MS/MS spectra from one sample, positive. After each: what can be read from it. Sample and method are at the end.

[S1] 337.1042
	57.0702 | 24 "C4H9+"
	67.0548 | 12 "C5H7+"
	69.0701 | 16 "C5H9+"
	73.0288 | 18 "C3H5O2+"
	80.9479 | 22
	81.0699 | 23 "C6H9+"
	83.0855 | 15 "C6H11+"
	87.0441 | 16 "C4H7O2+"
	87.0489 | 11
	89.0597 | 18
	90.9764 | 44
	95.0855 | 14 "C7H11+"
	109.1015 | 19 "C8H13+"
	145.9252 | 11
	158.9636 | 11
	291.2296 | 11
	319.2636 | 15
	337.1036 | 1000 "precursor"
What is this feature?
Best ion formula, uncertain: C18H18NaO5+. This scan alone may not settle the call. RT = 297 s

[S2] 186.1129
	57.0340 | 40 "C3H5O+"
	60.0449 | 66 "C2H6NO+"
	87.0443 | 293 "C4H7O2+ (C5H9NO lost)"
	88.0217 | 75
	101.0599 | 1000 "C5H9O2+ (C4H7NO lost)"
	102.0631 | 64
	114.9563 | 63
	115.9641 | 48
	116.9518 | 47
	116.9720 | 77
	117.9800 | 147
	118.9676 | 41
	119.9753 | 87
	123.0806 | 45 "C8H11O+ (CH5NO2 lost)"
	132.9669 | 54
	134.9623 | 27
	161.9696 | 58
	186.1133 | 308 "precursor"
What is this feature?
Best ion formula, uncertain: C9H16NO3+. RT = 298 s

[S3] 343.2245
	80.9481 | 454
	82.9451 | 33
	83.0859 | 31
	89.0597 | 60
	90.9769 | 253
	95.0855 | 32
	105.0337 | 657 "C7H5O+"
	106.0374 | 27
	109.1015 | 38
	133.0863 | 44
	140.0683 | 112
	148.9819 | 51
	163.0757 | 1000 "C10H11O2+"
	164.0797 | 57
	216.9231 | 48
	281.2471 | 100
	301.0749 | 110
	343.2229 | 511 "precursor"
Identity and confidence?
C20H32NaO3+; most likely C20H32O3 as [M+Na]+. No structure assigned. Another ion of the same compound would help confirm this. RT = 298 s

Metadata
Source: Homo sapiens
MS platform: Q Exactive
Extract: ethanol-water (9:1)
Method: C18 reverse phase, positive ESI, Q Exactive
Run type: standard
